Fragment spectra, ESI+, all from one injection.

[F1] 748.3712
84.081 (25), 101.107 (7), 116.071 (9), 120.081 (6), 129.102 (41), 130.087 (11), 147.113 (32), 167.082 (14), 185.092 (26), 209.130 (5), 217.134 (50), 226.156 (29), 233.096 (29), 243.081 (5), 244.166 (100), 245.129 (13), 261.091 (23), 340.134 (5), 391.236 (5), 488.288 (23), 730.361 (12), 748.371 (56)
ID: [M+H]+ of C35H53N7O9S; probably CSCCC(NC(=O)C(N)CCC(=O)O)C(=O)N1CCCC1C(=O)NC(Cc1ccccc1)C(=O)N1CCCC1C(=O)NC(CCCCN)C(=O)O or a near isomer. Class: Polypeptides. (p = 0.78). Retention 2.1 min.
Ranked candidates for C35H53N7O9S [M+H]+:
CSCCC(NC(=O)C(N)CCC(=O)O)C(=O)N1CCCC1C(=O)NC(Cc1ccccc1)C(=O)N1CCCC1C(=O)NC(CCCCN)C(=O)O, p=0.78
other, p=0.22
Peak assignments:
748.371 C35H54N7O9S+ precursor
730.361 C35H52N7O8S+ (H2O lost)
391.236 C20H31N4O4+
245.129 C14H17N2O2+
244.166 C11H22N3O3+
226.156 C11H20N3O2+
217.134 C13H17N2O+
209.130 C11H17N2O2+
185.092 C8H13N2O3+
167.082 C8H11N2O2+
147.113 C6H15N2O2+
130.087 C6H12NO2+
129.102 C6H13N2O+
120.081 C8H10N+
116.071 C5H10NO2+
101.107 C5H13N2+
84.081 C5H10N+

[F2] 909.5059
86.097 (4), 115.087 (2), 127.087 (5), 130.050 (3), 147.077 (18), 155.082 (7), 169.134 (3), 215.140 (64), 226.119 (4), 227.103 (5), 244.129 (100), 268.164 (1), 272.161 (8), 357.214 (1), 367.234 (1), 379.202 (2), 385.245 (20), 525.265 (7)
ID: Low-mass fragments fit 155.082 C7H11N2O2+, 147.077 C5H11N2O3+, 127.087 C6H11N2O+. Retention 1.9 min.

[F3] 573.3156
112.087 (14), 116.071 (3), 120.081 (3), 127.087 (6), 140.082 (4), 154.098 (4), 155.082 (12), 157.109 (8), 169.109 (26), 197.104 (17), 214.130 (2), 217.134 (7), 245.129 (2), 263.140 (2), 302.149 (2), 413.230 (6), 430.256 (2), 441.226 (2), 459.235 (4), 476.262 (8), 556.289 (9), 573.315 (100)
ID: [M+H]+ of C27H40N8O6; a weak lead is NC(N)=NCCCC(N)C(=O)NCC(=O)N1CCCC1C(=O)NC(Cc1ccccc1)C(=O)N1CCCC1C(=O)O or something close to it. (p = 0.52). Retention 2.0 min.
Ranked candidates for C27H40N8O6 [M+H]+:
NC(N)=NCCCC(N)C(=O)NCC(=O)N1CCCC1C(=O)NC(Cc1ccccc1)C(=O)N1CCCC1C(=O)O, p=0.14
other, p=0.86
Peak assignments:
573.315 C27H41N8O6+ precursor
556.289 C27H38N7O6+ (NH3 lost)
476.262 C22H34N7O5+ (C5H7NO lost)
459.235 C22H31N6O5+
441.226 C22H29N6O4+
430.256 C21H32N7O3+
413.230 C21H29N6O3+
263.140 C14H19N2O3+
245.129 C14H17N2O2+
217.134 C13H17N2O+
214.130 C8H16N5O2+
197.104 C8H13N4O2+
169.109 C7H13N4O+
157.109 C6H13N4O+
155.082 C7H11N2O2+
154.098 C7H12N3O+
140.082 C6H10N3O+
127.087 C6H11N2O+
120.081 C8H10N+
116.071 C5H10NO2+
112.087 C5H10N3+

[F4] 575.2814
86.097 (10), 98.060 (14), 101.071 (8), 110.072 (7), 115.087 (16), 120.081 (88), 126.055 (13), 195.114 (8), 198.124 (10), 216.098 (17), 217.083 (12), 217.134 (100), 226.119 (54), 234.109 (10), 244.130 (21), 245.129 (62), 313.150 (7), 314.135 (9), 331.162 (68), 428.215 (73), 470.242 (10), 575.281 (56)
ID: [M+H]+ of C27H38N6O8; probably NC(=O)CCC(NC(=O)C1CCCN1C(=O)C1CCCN1C(=O)C(N)Cc1ccccc1)C(=O)NC(CO)C(=O)O or a near isomer. Class: Polypeptides. (p = 0.73). Retention 2.1 min.
Ranked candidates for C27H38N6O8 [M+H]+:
NC(=O)CCC(NC(=O)C1CCCN1C(=O)C1CCCN1C(=O)C(N)Cc1ccccc1)C(=O)NC(CO)C(=O)O, p=0.73
other, p=0.27
Peak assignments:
575.281 C27H39N6O8+ precursor
470.242 C24H32N5O5+
428.215 C18H30N5O7+
331.162 C13H23N4O6+
314.135 C13H20N3O6+
313.150 C13H21N4O5+
245.129 C14H17N2O2+
244.130 C10H18N3O4+
234.109 C8H16N3O5+
226.119 C10H16N3O3+
217.134 C13H17N2O+
216.098 C8H14N3O4+
198.124 C9H16N3O2+
195.114 C10H15N2O2+
126.055 C6H8NO2+
120.081 C8H10N+
115.087 C5H11N2O+
110.072 C5H8N3+
101.071 C4H9N2O+
98.060 C5H8NO+
86.097 C5H12N+

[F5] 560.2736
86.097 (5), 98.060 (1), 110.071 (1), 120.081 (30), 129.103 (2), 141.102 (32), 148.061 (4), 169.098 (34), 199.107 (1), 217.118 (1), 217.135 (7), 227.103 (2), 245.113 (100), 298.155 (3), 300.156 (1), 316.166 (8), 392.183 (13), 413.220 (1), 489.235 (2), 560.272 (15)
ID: [M+H]+ of C27H37N5O8; probably CC(N)C(=O)N1CCCC1C(=O)NC(Cc1ccccc1)C(=O)N1CCCC1C(=O)NC(CCC(=O)O)C(=O)O or a near isomer. Class: Polypeptides. (p = 0.77). Retention 2.1 min.
Ranked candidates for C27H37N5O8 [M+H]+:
CC(N)C(=O)N1CCCC1C(=O)NC(Cc1ccccc1)C(=O)N1CCCC1C(=O)NC(CCC(=O)O)C(=O)O, p=0.77
other, p=0.23
Peak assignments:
560.272 C27H38N5O8+ precursor
392.183 C19H26N3O6+
316.166 C17H22N3O3+
245.113 C10H17N2O5+
169.098 C8H13N2O2+
141.102 C7H13N2O+
120.081 C8H10N+
86.097 C5H12N+

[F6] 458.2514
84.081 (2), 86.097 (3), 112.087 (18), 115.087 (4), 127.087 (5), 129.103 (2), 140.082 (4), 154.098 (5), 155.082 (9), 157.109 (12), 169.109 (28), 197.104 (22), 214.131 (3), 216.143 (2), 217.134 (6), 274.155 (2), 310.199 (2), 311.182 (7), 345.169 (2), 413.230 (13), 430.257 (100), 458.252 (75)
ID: Likely formula C22H31N7O4 ([M+H]+, ion C22H32N7O4+). (p = 0.79). Retention 2.0 min.
Peak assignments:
458.252 C22H32N7O4+ precursor
430.257 C21H32N7O3+ (CO lost)
413.230 C21H29N6O3+ (CH3NO lost)
311.182 C13H23N6O3+
217.134 C13H17N2O+
197.104 C8H13N4O2+
169.109 C7H13N4O+
157.109 C6H13N4O+
155.082 C7H11N2O2+
154.098 C7H12N3O+
140.082 C6H10N3O+
127.087 C6H11N2O+
112.087 C5H10N3+

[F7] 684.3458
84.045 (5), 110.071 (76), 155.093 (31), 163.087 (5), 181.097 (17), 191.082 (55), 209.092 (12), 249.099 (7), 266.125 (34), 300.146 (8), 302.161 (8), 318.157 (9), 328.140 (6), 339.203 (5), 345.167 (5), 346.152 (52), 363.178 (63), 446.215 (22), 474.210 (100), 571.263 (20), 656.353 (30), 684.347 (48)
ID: Best ion formula, uncertain: C32H46N9O8+. (p = 0.64). Retention 2.0 min.
Peak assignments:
684.347 C32H46N9O8+ precursor
656.353 C31H46N9O7+ (CO lost)
571.263 C26H35N8O7+
474.210 C21H28N7O6+
446.215 C20H28N7O5+
318.157 C15H20N5O3+
300.146 C15H18N5O2+
249.099 C11H13N4O3+
209.092 C10H13N2O3+
191.082 C10H11N2O2+
181.097 C9H13N2O2+
163.087 C9H11N2O+
155.093 C6H11N4O+
110.071 C5H8N3+
84.045 C4H6NO+

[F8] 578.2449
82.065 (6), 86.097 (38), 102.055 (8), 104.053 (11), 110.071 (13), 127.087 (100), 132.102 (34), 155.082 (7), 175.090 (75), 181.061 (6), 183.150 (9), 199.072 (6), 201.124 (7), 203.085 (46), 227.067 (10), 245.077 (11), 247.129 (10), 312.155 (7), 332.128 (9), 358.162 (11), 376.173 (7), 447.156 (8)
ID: Low-mass fragments fit 155.082 C7H11N2O2+, 132.102 C6H14NO2+, 127.087 C6H11N2O+, 110.071 C5H8N3+, 102.055 C4H8NO2+, 86.097 C5H12N+, 82.065 C5H8N+. Retention 2.0 min.

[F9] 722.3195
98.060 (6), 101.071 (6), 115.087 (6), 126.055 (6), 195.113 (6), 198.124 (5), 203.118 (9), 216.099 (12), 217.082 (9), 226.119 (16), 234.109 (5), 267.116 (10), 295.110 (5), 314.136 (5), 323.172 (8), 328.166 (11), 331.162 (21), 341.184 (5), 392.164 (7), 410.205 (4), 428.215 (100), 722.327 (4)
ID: Best ion formula, uncertain: C32H48N7O10S+. (p = 0.67). Retention 2.1 min.
Ranked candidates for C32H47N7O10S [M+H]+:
CS(=O)CCC(N)C(=O)NC(Cc1ccccc1)C(=O)N1CCCC1C(=O)N1CCCC1C(=O)NC(CCC(N)=O)C(=O)NC(CO)C(=O)O (in silico), p=0.10
other, p=0.90
Peak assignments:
722.327 C32H48N7O10S+ precursor
428.215 C18H30N5O7+
341.184 C15H25N4O5+
331.162 C13H23N4O6+
234.109 C8H16N3O5+
226.119 C10H16N3O3+
217.082 C8H13N2O5+
203.118 C12H15N2O+
198.124 C9H16N3O2+
195.113 C10H15N2O2+
126.055 C6H8NO2+
115.087 C5H11N2O+
101.071 C4H9N2O+
98.060 C5H8NO+

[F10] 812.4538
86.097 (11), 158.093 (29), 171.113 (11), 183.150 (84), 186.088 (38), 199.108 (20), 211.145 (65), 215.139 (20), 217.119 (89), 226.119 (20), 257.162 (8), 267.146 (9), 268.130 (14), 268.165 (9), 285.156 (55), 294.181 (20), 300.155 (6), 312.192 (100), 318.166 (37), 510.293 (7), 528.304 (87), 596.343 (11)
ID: Best ion formula, uncertain: C36H62N9O12+. (p = 0.74). Retention 2.1 min.
Peak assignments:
318.166 C13H24N3O6+
312.192 C15H26N3O4+
300.155 C13H22N3O5+
294.181 C15H24N3O3+
268.165 C13H22N3O3+
267.146 C12H19N4O3+
257.162 C11H21N4O3+
226.119 C10H16N3O3+
217.119 C9H17N2O4+
215.139 C10H19N2O3+
211.145 C11H19N2O2+
199.108 C9H15N2O3+
186.088 C7H12N3O3+
183.150 C10H19N2O+
171.113 C8H15N2O2+
158.093 C6H12N3O2+
86.097 C5H12N+

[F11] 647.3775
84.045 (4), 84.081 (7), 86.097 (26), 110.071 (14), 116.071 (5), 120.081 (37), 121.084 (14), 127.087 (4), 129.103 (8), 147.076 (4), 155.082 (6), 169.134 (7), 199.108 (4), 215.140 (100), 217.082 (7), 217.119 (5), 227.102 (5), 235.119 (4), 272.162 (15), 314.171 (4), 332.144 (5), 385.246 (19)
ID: Best ion formula, uncertain: C32H51N6O8+. (p = 0.51). Retention 2.0 min.
Peak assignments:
385.246 C18H33N4O5+
332.144 C25H18N+
272.162 C12H22N3O4+
217.119 C9H17N2O4+
217.082 C8H13N2O5+
215.140 C10H19N2O3+
169.134 C9H17N2O+
155.082 C7H11N2O2+
147.076 C5H11N2O3+
129.103 C6H13N2O+
127.087 C6H11N2O+
120.081 C8H10N+
116.071 C5H10NO2+
110.071 C5H8N3+
86.097 C5H12N+
84.081 C5H10N+
84.045 C4H6NO+

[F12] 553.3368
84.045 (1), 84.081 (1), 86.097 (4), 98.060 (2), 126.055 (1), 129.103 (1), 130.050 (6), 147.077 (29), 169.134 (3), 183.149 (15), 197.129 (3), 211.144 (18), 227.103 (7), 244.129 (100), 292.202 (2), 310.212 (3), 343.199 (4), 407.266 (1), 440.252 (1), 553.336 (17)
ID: [M+H]+ of C26H44N6O7; a weak lead is CC(C)CC(N)C(=O)N1CCCC1C(=O)NC(C(=O)N1CCCC1C(=O)NC(CCC(N)=O)C(=O)O)C(C)C or something close to it. (p = 0.54). Retention 1.9 min.
Ranked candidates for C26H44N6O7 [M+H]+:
CC(C)CC(N)C(=O)N1CCCC1C(=O)NC(C(=O)N1CCCC1C(=O)NC(CCC(N)=O)C(=O)O)C(C)C, p=0.54
CCC(C)C(N)C(=O)N1CCCC1C(=O)NC(C(=O)N1CCCC1C(=O)NC(CCC(N)=O)C(=O)O)C(C)C (in silico), p=0.07
other, p=0.39
Peak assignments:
553.336 C26H45N6O7+ precursor
343.199 C15H27N4O5+
244.129 C10H18N3O4+
227.103 C10H15N2O4+
211.144 C11H19N2O2+
183.149 C10H19N2O+
147.077 C5H11N2O3+
130.050 C5H8NO3+
86.097 C5H12N+

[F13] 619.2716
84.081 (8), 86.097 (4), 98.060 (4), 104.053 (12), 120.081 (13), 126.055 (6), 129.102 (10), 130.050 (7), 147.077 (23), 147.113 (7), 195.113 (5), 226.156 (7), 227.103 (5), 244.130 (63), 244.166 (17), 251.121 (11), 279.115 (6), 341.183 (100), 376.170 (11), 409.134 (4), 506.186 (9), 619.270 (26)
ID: Likely formula C26H40N6O10 ([M+Na]+, ion C26H40N6NaO10+). Another ion of the same compound would help confirm this. (p = 0.90). Retention 2.0 min.
Peak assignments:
619.270 C26H40N6NaO10+ precursor
506.186 C20H29N5NaO9+
376.170 C13H27N3NaO8+
341.183 C15H25N4O5+
244.166 C11H22N3O3+
244.130 C10H18N3O4+
226.156 C11H20N3O2+
195.113 C10H15N2O2+
147.113 C6H15N2O2+
147.077 C5H11N2O3+
130.050 C5H8NO3+
129.102 C6H13N2O+
126.055 C6H8NO2+
120.081 C8H10N+
98.060 C5H8NO+
86.097 C5H12N+
84.081 C5H10N+

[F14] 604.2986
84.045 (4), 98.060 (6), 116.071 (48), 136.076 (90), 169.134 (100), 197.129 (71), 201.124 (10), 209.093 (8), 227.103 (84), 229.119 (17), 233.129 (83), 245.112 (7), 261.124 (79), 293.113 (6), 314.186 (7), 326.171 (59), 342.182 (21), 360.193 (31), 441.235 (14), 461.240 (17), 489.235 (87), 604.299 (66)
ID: [M+H]+ of C29H41N5O9; probably beta-casochemotide-1, CC(C)C(NC(=O)C1CCCN1C(=O)C(N)Cc1ccc(O)cc1)C(=O)NC(CCC(=O)O)C(=O)N1CCCC1C(=O)O or a near isomer. Class: Polypeptides. (p = 0.79). Retention 2.0 min.
Ranked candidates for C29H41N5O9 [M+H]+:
beta-casochemotide-1, CC(C)C(NC(=O)C1CCCN1C(=O)C(N)Cc1ccc(O)cc1)C(=O)NC(CCC(=O)O)C(=O)N1CCCC1C(=O)O, p=0.79
other, p=0.21
Peak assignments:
604.299 C29H42N5O9+ precursor
489.235 C24H33N4O7+
461.240 C23H33N4O6+
441.235 C20H33N4O7+
360.193 C19H26N3O4+
342.182 C19H24N3O3+
326.171 C15H24N3O5+
314.186 C18H24N3O2+
293.113 C14H17N2O5+
261.124 C14H17N2O3+
233.129 C13H17N2O2+
229.119 C10H17N2O4+
227.103 C10H15N2O4+
209.093 C10H13N2O3+
201.124 C9H17N2O3+
197.129 C10H17N2O2+
169.134 C9H17N2O+
136.076 C8H10NO+
116.071 C5H10NO2+
98.060 C5H8NO+
84.045 C4H6NO+

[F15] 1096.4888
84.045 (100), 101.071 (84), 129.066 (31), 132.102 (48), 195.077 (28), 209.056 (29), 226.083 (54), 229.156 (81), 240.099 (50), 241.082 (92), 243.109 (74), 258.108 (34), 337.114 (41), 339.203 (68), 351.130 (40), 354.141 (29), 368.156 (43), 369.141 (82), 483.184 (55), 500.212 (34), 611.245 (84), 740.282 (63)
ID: Low-mass fragments fit 132.102 C6H14NO2+, 129.066 C5H9N2O2+, 101.071 C4H9N2O+, 84.045 C4H6NO+. Retention 2.0 min.

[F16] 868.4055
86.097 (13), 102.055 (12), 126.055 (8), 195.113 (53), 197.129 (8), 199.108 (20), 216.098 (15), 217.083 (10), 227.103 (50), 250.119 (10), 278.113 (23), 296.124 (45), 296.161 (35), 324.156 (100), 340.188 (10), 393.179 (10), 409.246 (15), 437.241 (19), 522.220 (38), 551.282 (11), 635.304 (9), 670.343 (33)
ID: Likely formula C37H57N9O15 ([M+H]+, ion C37H58N9O15+). (p = 0.81). Retention 2.1 min.
Peak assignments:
393.179 C19H21N8O2+
324.156 C15H22N3O5+
296.161 C14H22N3O4+
296.124 C13H18N3O5+
278.113 C13H16N3O4+
250.119 C12H16N3O3+
227.103 C10H15N2O4+
216.098 C8H14N3O4+
199.108 C9H15N2O3+
197.129 C10H17N2O2+
195.113 C10H15N2O2+
126.055 C6H8NO2+
102.055 C4H8NO2+
86.097 C5H12N+

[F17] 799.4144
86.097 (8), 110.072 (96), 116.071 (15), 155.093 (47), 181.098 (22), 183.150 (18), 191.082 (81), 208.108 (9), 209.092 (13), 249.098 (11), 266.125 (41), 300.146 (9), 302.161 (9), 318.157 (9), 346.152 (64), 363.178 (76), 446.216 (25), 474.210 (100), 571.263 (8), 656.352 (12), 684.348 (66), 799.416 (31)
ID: Low-mass fragments fit 155.093 C6H11N4O+, 116.071 C5H10NO2+, 110.072 C5H8N3+, 86.097 C5H12N+. Retention 2.1 min.

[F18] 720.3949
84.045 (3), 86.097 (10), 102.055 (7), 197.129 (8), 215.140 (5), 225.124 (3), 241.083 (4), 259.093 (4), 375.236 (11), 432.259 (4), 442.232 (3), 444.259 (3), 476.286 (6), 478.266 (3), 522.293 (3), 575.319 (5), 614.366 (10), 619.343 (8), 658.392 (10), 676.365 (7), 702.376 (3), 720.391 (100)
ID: Low-mass fragments fit 102.055 C4H8NO2+, 86.097 C5H12N+, 84.045 C4H6NO+. Retention 2.0 min.

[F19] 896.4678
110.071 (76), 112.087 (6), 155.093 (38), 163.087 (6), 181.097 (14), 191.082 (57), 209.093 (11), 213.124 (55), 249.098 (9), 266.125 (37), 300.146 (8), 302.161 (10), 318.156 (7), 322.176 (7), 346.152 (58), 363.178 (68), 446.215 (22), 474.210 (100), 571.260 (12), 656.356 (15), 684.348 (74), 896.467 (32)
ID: Low-mass fragments fit 155.093 C6H11N4O+, 112.087 C5H10N3+, 110.071 C5H8N3+. Retention 2.0 min.

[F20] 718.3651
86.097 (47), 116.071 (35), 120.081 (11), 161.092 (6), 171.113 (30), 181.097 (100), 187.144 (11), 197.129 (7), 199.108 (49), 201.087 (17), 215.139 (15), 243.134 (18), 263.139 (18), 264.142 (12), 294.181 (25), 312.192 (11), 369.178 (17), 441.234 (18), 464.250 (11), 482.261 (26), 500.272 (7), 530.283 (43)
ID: Likely formula C30H51N7O13 ([M+H]+, ion C30H52N7O13+). (p = 0.80). Retention 1.9 min.
Peak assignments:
369.178 C16H25N4O6+
312.192 C15H26N3O4+
294.181 C15H24N3O3+
264.142 C7H18N7O4+
263.139 C14H19N2O3+
243.134 C11H19N2O4+
215.139 C10H19N2O3+
201.087 C8H13N2O4+
199.108 C9H15N2O3+
197.129 C10H17N2O2+
187.144 C9H19N2O2+
181.097 C9H13N2O2+
171.113 C8H15N2O2+
161.092 C6H13N2O3+
120.081 C8H10N+
116.071 C5H10NO2+
86.097 C5H12N+

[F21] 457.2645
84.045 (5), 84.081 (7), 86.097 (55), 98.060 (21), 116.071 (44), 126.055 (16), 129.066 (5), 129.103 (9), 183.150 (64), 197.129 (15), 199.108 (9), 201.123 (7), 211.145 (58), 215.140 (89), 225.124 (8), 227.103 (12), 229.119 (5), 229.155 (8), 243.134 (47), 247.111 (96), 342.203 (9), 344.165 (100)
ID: Low-mass fragments fit 129.103 C6H13N2O+, 129.066 C5H9N2O2+, 126.055 C6H8NO2+, 116.071 C5H10NO2+, 98.060 C5H8NO+, 86.097 C5H12N+, 84.081 C5H10N+. Retention 2.1 min.

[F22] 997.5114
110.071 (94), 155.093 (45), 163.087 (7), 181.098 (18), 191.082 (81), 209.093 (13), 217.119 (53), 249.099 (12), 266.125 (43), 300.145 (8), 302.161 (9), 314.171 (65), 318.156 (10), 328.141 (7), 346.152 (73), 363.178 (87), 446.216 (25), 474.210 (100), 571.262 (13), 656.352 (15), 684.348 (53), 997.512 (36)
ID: Likely formula C46H68N12O13 ([M+H]+, ion C46H69N12O13+). (p = 0.74). Retention 2.0 min.
Peak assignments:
997.512 C46H69N12O13+ precursor
446.216 C20H28N7O5+
328.141 C16H18N5O3+
314.171 C14H24N3O5+
249.099 C11H13N4O3+
217.119 C9H17N2O4+
209.093 C10H13N2O3+
191.082 C10H11N2O2+
181.098 C9H13N2O2+
163.087 C9H11N2O+
155.093 C6H11N4O+
110.071 C5H8N3+

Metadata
Source: Bacillus subtilis
Instrument: Q Exactive
This injection: genotype: surfactin (srf) cluster knockout
Dataset: IIN - Bacillus subtilis delta-SRF
Repository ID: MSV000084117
